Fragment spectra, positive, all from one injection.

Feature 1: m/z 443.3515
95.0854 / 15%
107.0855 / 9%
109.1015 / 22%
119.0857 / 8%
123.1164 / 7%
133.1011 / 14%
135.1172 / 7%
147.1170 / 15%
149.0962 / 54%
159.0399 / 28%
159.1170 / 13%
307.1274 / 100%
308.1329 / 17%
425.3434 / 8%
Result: The ion is C29H47O3+. A better scan would help confirm this. RT 351 s.

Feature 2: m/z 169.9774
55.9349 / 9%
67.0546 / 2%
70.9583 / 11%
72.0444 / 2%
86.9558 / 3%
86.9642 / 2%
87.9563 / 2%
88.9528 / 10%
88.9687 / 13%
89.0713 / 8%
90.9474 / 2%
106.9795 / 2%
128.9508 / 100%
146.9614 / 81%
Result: Reads as inorganic or metal-containing ion. RT 351 s.

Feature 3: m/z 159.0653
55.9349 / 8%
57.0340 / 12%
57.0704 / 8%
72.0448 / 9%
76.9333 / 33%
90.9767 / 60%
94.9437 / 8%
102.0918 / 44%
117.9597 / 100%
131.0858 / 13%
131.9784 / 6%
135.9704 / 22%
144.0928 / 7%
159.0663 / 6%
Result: Reads as inorganic or metal-containing ion. A better scan would help confirm this. RT 352 s.

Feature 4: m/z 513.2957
55.0548 / 7% "C4H7+"
57.0704 / 4% "C4H9+"
83.0857 / 13% "C6H11+"
126.0913 / 14% "C7H12NO+"
160.0753 / 2%
309.2902 / 2%
310.1808 / 12% "C20H24NO2+"
328.1551 / 3%
328.1907 / 35% "C20H26NO3+"
329.1952 / 2%
370.2021 / 5% "C22H28NO4+"
388.2122 / 100% "C22H30NO5+"
389.2139 / 11%
495.3396 / 3%
Result: Ion C29H41N2O6+, likely [M+H]+ of C29H40N2O6; structure open. RT 354 s.

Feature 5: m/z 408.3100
81.0698 / 6% "C6H9+"
149.0961 / 17% "C10H13O+"
171.1170 / 6% "C13H15+"
199.1493 / 5% "C15H19+"
201.1645 / 6% "C15H21+"
213.1641 / 7% "C16H21+"
257.1894 / 5%
337.2529 / 40% "C24H33O+"
355.2637 / 100% "C24H35O2+"
373.2725 / 37%
Result: Likely 7alpha-hydroxy-3-oxo-5beta-cholan-24-oate, CC(CCC(=O)O)C1CCC2C3C(O)CC4CC(=O)CCC4(C)C3CCC12C or a close isomer (C24H38O4, [M+NH4]+). Likely class: Steroids and steroid derivatives. RT 355 s.
Candidates for C24H38O4 [M+NH4]+, with the chance of each: 28% 12alpha-hydroxy-3-oxo-5beta-cholan-24-oate, CC(CCC(=O)O)C1CCC2C3CCC4CC(=O)CCC4(C)C3CC(O)C12C; 21% 7alpha-hydroxy-3-oxo-5beta-cholan-24-oate, CC(CCC(=O)O)C1CCC2C3C(O)CC4CC(=O)CCC4(C)C3CCC12C; 3% CC(CCC(=O)O)C1CCC2C3CC(=O)C4CC(O)CCC4(C)C3CCC12C; 48% none of these

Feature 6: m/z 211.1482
81.0703 / 3%
88.9529 / 4%
97.0650 / 4%
99.0442 / 11%
128.9510 / 19%
141.0697 / 3%
146.9612 / 18%
152.0063 / 3%
155.0857 / 100% "C12H11+"
155.1060 / 3%
156.0889 / 5%
169.1010 / 6% "C13H13+"
195.0558 / 3%
211.1486 / 31% "C16H19+ precursor"
Result: The ion is C16H19+. A better scan would help confirm this. RT 355 s.

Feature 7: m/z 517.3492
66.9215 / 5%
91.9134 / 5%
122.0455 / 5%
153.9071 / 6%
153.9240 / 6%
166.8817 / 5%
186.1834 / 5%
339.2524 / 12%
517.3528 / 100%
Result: Ion formula probably C29H50NaO6+. A better scan would help confirm this. RT 357 s.

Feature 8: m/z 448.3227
75.0266 / 100% "C3H7S+"
81.0700 / 11% "C6H9+"
89.0599 / 10%
92.0531 / 27% "C3H10NS+"
121.1014 / 10% "C9H13+"
199.1707 / 19%
211.1479 / 8% "C16H19+"
215.1807 / 11% "C16H23+"
269.1908 / 41% "C19H25O+"
321.2586 / 9% "C24H33+"
339.2710 / 10% "C21H39OS+"
395.2945 / 60%
413.3035 / 34%
430.3144 / 75% "C27H44NOS+"
Result: Ion formula probably C27H46NO2S+. This ion alone may not settle the call. RT 357 s.

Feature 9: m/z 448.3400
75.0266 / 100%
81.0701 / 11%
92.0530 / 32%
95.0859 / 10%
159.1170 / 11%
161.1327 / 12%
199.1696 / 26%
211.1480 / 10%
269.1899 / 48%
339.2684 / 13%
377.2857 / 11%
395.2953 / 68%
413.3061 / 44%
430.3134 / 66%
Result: Ion formula probably C27H46NO4+. A better scan would help confirm this. Much of the strong signal is not assigned to this ion. RT 357 s.

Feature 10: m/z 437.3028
64.9853 / 5%
81.0701 / 6% "C6H9+"
109.1010 / 7% "C8H13+"
119.0428 / 4%
121.1018 / 6% "C9H13+"
131.1259 / 5%
133.1020 / 6% "C10H13+"
147.1170 / 9% "C11H15+"
199.1691 / 48% "C12H23O2+"
437.3023 / 100% "C27H42NaO3+ precursor"
Result: Ion formula probably C27H42NaO3+. A better scan would help confirm this. RT 360 s.
Candidates for C27H42O3 [M+Na]+, with the chance of each: 4% delta7-Dafachronic acid, CC(CCCC(C)C1CCC2C3=CCC4CC(=O)CCC4(C)C3CCC21C)C(=O)O; 4% Delta4-dafachronate, CC(CCCC(C)C1CCC2C3CCC4=CC(=O)CCC4(C)C3CCC12C)C(=O)O; 3% 20S-Hydroxycholest-4-en-3,16-dione, CC(C)CCCC(C)(O)C1C(=O)CC2C3CCC4=CC(=O)CCC4(C)C3CCC21C; 89% none of these

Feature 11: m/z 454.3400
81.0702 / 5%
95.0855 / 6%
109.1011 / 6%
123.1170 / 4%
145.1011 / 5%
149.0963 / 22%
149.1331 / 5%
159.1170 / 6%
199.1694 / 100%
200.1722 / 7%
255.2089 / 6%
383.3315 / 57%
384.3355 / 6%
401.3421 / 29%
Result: Ion formula probably C30H45O3+. What was isolated is the M+1 isotope of that ion. RT 360 s.

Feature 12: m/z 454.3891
69.0702 / 8% "C5H9+"
81.0704 / 9% "C6H9+"
93.0699 / 8% "C7H9+"
95.0855 / 10% "C7H11+"
107.0855 / 11% "C8H11+"
109.1011 / 8% "C8H13+"
119.0856 / 11% "C9H11+"
147.1166 / 9% "C11H15+"
149.0963 / 13% "C10H13O+"
159.1176 / 7% "C12H15+"
199.1695 / 14% "C12H23O2+"
319.1992 / 8%
383.3311 / 100% "C27H43O+"
401.3398 / 30%
Result: Tentatively 5beta-cholestane-3alpha,7alpha,12alpha,26-tetrol, CC(CO)CCCC(C)C1CCC2C3C(O)CC4CC(O)CCC4(C)C3CC(O)C12C or a related isomer (C27H48O4, [M+NH4]+). Likely class: Steroids and steroid derivatives. RT 361 s.
Candidates for C27H48O4 [M+NH4]+, with the chance of each: 15% 5beta-cholestane-3alpha,7alpha,12alpha,26-tetrol, CC(CO)CCCC(C)C1CCC2C3C(O)CC4CC(O)CCC4(C)C3CC(O)C12C; 6% 5beta-Cholestane-3alpha,7alpha,12alpha,23-tetrol, CC(C)CC(O)CC(C)C1CCC2C3C(O)CC4CC(O)CCC4(C)C3CC(O)C12C; 5% 5beta-cholestane-3alpha,7alpha,12alpha,24-tetrol, CC(C)C(O)CCC(C)C1CCC2C3C(O)CC4CC(O)CCC4(C)C3CC(O)C12C; 4% CCC1C(O)C2C(CC(O)C3(C)C(C(C)CC(C)CO)CCC23)C2(C)CCC(O)CC12; 3% Cholestane-3,7,12,25-tetrol, CC(CCCC(C)(C)O)C1CCC2C3C(O)CC4CC(O)CCC4(C)C3CC(O)C12C; 67% none of these

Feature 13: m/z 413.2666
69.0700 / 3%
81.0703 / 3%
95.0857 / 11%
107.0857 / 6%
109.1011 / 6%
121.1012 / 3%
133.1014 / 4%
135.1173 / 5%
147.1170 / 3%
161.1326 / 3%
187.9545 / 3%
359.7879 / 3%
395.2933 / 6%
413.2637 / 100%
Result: Low-mass fragments fit 161.1326 C12H17+, 147.1170 C11H15+, 135.1173 C10H15+, 133.1014 C10H13+, 121.1012 C9H13+, 109.1011 C8H13+, 107.0857 C8H11+, 95.0857 C7H11+, 81.0703 C6H9+, 69.0700 C5H9+. RT 362 s.

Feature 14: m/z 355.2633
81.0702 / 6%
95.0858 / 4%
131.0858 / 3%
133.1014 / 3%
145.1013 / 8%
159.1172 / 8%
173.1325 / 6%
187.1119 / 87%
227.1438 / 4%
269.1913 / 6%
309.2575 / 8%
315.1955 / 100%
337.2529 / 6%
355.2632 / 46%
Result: The ion is C24H35O2+. A better scan would help confirm this. RT 363 s.

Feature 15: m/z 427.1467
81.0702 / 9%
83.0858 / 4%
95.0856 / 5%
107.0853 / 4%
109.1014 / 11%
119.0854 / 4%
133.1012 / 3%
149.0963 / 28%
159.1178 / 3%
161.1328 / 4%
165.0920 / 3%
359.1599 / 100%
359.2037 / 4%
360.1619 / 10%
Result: Low-mass fragments fit 149.0963 C10H13O+, 109.1014 C8H13+, 81.0702 C6H9+. RT 365 s.

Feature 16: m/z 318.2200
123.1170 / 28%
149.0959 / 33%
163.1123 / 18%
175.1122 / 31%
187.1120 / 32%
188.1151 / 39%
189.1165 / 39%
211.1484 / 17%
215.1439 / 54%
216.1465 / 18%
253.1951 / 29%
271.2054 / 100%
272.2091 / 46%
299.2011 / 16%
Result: Low-mass fragments fit 163.1123 C11H15O+, 123.1170 C9H15+. RT 365 s.

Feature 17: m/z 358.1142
74.9902 / 8% "C2H3OS+"
87.0442 / 21% "C4H7O2+"
88.0218 / 4% "C3H6NS+"
91.0212 / 10% "C3H7OS+"
130.0654 / 3%
133.0318 / 100% "C5H9O2S+"
148.0430 / 11% "C5H10NO2S+"
163.0758 / 11% "C10H11O2+"
246.1122 / 3%
250.0870 / 3%
250.1098 / 4%
279.0930 / 9%
310.1093 / 3%
317.2110 / 3%
Result: Ion formula probably C16H24NO4S2+. RT 367 s.

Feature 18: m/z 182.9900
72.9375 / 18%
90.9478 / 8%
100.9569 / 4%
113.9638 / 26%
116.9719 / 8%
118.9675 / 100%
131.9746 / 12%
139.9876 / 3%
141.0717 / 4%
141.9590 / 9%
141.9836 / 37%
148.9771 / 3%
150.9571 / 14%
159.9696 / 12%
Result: Reads as inorganic or metal-containing ion. RT 368 s.

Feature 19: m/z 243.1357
80.0041 / 8%
87.9766 / 9%
90.0623 / 8%
109.1014 / 9% "C8H13+"
125.1284 / 8%
133.1012 / 12% "C10H13+"
135.1169 / 10% "C10H15+"
147.1172 / 14% "C11H15+"
202.8927 / 9%
243.1358 / 100% "C14H20NaO2+ precursor"
Result: Ion C14H20NaO2+, likely [M+Na]+ of C14H20O2; structure open. This ion alone may not settle the call. RT 368 s.

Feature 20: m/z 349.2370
83.0857 / 1%
95.0856 / 2%
136.0886 / 1%
161.1327 / 2%
164.0830 / 14% "C10H12O2+•"
165.0912 / 100% "C10H13O2+"
166.0956 / 8%
205.1223 / 2%
283.0193 / 1%
330.2148 / 1%
349.2340 / 9% "C21H33O4+ precursor"
Result: [M+H]+ of C21H32O4; best candidate, uncertain: 7'-Carboxy-alpha-chromanol, Cc1c(C)c2c(c(C)c1O)CCC(C)(CCCC(C)CCC(=O)O)O2. RT 368 s.
Candidates for C21H32O4 [M+H]+, with the chance of each: 69% 7'-Carboxy-alpha-chromanol, Cc1c(C)c2c(c(C)c1O)CCC(C)(CCCC(C)CCC(=O)O)O2; 31% none of these

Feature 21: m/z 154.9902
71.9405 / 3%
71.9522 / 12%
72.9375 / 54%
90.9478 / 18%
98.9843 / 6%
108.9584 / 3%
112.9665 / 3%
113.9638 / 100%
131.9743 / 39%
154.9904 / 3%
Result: Reads as inorganic or metal-containing ion. RT 370 s.

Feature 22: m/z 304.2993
58.0656 / 15% "C3H8N+"
90.9767 / 8%
91.0545 / 48% "C7H7+"
116.9062 / 3%
160.0398 / 4%
180.1021 / 5%
212.2373 / 22% "C14H30N+"
234.2469 / 4%
304.2998 / 100% "C21H38N+ precursor"
Result: Likely Benzododecinium, CCCCCCCCCCCC[N+](C)(C)Cc1ccccc1 or a close isomer (C21H38N, [M]+). Likely class: Benzene and substituted derivatives. RT 371 s.
Candidates for C21H38N [M]+, with the chance of each: 80% Benzododecinium, CCCCCCCCCCCC[N+](C)(C)Cc1ccccc1; 20% none of these

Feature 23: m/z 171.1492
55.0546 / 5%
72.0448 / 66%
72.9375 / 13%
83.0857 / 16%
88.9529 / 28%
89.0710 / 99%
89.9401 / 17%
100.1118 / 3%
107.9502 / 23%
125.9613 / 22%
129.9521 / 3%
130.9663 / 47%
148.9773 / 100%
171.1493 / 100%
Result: Ion formula probably C9H19N2O+. RT 374 s.

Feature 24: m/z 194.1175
58.0656 / 18% "C3H8N+"
70.9581 / 1%
71.9522 / 18%
107.0490 / 2%
111.9685 / 4%
112.9667 / 4%
112.9784 / 9%
130.9662 / 1%
130.9787 / 1%
130.9890 / 8%
135.0441 / 58% "C8H7O2+"
136.0476 / 3%
148.9771 / 3%
194.1177 / 100% "C11H16NO2+ precursor"
Result: Ion C11H16NO2+, likely [M]+ of C11H16NO2; structure open. RT 374 s.
Candidates for C11H16NO2 [M]+, with the chance of each: 48% (4-carboxyphenyl)methyl-trimethylazanium, C[N+](C)(C)Cc1ccc(C(=O)O)cc1; 3% (3-carboxyphenyl)methyl-trimethylazanium, C[N+](C)(C)Cc1cccc(C(=O)O)c1; 49% none of these

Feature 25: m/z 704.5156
57.0704 / 17% "C4H9+"
71.0858 / 18% "C5H11+"
73.0652 / 7% "C4H9O+"
85.1014 / 8% "C6H13+"
87.0444 / 8% "C4H7O2+"
89.0598 / 100% "C4H9O2+"
107.0701 / 4% "C4H11O3+"
117.0912 / 5% "C6H13O2+"
133.0861 / 40% "C6H13O3+"
134.9863 / 4%
177.1122 / 7% "C8H17O4+"
183.7819 / 4%
207.9561 / 5%
234.1404 / 5%
Result: Tentatively CCCCCCCCCCOCCOCCOCCOCCOCCOCCOCCOCCOCCOCCOCCOCCO or a related isomer (C34H70O13, [M+NH4]+). RT 375 s.
Candidates for C34H70O13 [M+NH4]+, with the chance of each: 57% CCCCCCCCCCOCCOCCOCCOCCOCCOCCOCCOCCOCCOCCOCCOCCO; 43% none of these

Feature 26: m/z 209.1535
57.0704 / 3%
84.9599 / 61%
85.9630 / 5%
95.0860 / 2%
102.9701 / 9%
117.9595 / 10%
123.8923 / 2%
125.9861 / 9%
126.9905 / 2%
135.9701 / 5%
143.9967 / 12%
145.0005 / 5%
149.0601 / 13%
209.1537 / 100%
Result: The ion is C13H21O2+. A better scan would help confirm this. RT 375 s.

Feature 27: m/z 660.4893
57.0705 / 24% "C4H9+"
71.0860 / 20% "C5H11+"
85.1014 / 28% "C6H13+"
87.0444 / 6% "C4H7O2+"
89.0600 / 100% "C4H9O2+"
117.0915 / 5% "C6H13O2+"
133.0860 / 52% "C6H13O3+"
177.1122 / 19% "C8H17O4+"
185.1476 / 5%
269.7517 / 4%
481.3114 / 5%
Result: Tentatively CCCCCCCCCCOCCOCCOCCOCCOCCOCCOCCOCCOCCOCCOCCO or a related isomer (C32H66O12, [M+NH4]+). Likely class: Organooxygen compounds. RT 376 s.
Candidates for C32H66O12 [M+NH4]+, with the chance of each: 61% CCCCCCCCCCOCCOCCOCCOCCOCCOCCOCCOCCOCCOCCOCCO; 39% none of these

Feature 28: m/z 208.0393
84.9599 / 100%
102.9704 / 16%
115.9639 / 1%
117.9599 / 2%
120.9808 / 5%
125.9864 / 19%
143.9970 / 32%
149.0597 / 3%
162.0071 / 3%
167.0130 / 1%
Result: Likely calcium adduct ion: CaC7H10N3O2+. RT 376 s.

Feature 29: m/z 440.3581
57.0704 / 22% "C4H9+"
71.0859 / 23% "C5H11+"
73.0652 / 7% "C4H9O+"
83.0857 / 4% "C6H11+"
85.1013 / 25% "C6H13+"
89.0599 / 100% "C4H9O2+"
117.0912 / 2%
133.0861 / 39% "C6H13O3+"
149.0967 / 3%
177.1124 / 12% "C8H17O4+"
229.2163 / 5% "C14H29O2+"
273.2439 / 2%
283.1751 / 7% "C12H27O7+"
423.3311 / 11% "C22H47O7+"
Result: Tentatively CCCCCCCCCCOCCOCCOCCOCCOCCOCCO or a related isomer (C22H46O7, [M+NH4]+). Likely class: Organooxygen compounds. RT 377 s.
Candidates for C22H46O7 [M+NH4]+, with the chance of each: 64% CCCCCCCCCCOCCOCCOCCOCCOCCOCCO; 6% CC(C)CCCCCCCOCCOCCOCCOCCOCCOCCO; 30% none of these

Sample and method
Organism or sample type: Rattus norvegicus
Acquired on: Q Exactive
Preparation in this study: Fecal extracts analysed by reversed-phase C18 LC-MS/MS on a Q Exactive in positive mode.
Run details: setting: chronic disruption of rhythms; treatment: prebiotic diet; material: feces
Dataset: ONR Primary - Rat - fecal
Keywords: ONR, Stool, metabolomics, sleep, GNPS
